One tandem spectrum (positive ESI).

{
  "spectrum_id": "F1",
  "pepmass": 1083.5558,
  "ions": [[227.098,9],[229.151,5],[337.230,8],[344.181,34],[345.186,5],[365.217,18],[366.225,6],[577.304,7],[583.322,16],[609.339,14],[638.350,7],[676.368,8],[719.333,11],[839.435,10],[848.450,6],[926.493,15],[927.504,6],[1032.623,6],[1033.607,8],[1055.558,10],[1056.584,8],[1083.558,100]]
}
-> Losses from the precursor: CO to 1055.558. Retention 6.0 min.

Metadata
Sample origin: Staphylococcus aureus
Mass spectrometer: impact
Sample metadata: medium: CA-MHB; method: positive polarity, MS2; strain: LAC; time: 2.5 h
Title: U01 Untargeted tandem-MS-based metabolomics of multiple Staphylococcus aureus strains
